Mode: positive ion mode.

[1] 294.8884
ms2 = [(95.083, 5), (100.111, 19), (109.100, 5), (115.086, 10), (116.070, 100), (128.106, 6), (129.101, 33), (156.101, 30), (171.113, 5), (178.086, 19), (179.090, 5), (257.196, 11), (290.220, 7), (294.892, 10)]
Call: Not annotated. Retention time: 335 s.

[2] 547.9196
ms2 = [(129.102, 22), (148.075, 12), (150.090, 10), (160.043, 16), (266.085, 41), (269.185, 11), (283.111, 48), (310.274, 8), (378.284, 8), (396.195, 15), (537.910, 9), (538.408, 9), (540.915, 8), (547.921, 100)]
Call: No confident match or formula. Retention time: 335 s.

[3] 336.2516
ms2 = [(100.111, 100, "C6H14N+"), (116.070, 34, "C5H10NO2+"), (120.079, 38, "C8H10N+"), (128.106, 35, "C7H14NO+"), (129.102, 38), (134.026, 42), (142.086, 45, "C7H12NO2+"), (166.086, 33, "C9H12NO2+"), (189.032, 65), (216.207, 64), (227.176, 83, "C17H23+"), (257.196, 42), (290.726, 46), (295.124, 45)]
Call: C20H34NO3+; most likely C20H33NO3 as [M+H]+. No structure assigned. Confidence 0.72. Retention time: 336 s.
Candidates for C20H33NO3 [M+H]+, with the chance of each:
  Oxeladin, CCN(CC)CCOCCOC(=O)C(CC)(CC)c1ccccc1 34%
  CCCCCNCC1C(=O)OC2CC3=CCCC(C)C3(C)C(O)C21 6%
  other 60%

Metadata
Organism or sample type: Photorhabdus or Xenorhabdus
Acquired on: impact
Study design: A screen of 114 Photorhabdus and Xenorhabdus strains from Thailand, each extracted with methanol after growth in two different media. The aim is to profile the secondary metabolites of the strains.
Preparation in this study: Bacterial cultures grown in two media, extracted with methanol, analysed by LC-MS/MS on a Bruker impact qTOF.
Extract: methanol
Method: Bruker impact qTOF LC-MS/MS
Material: bacterial culture extract
Data set: PhotoXeno Thai screen
MassIVE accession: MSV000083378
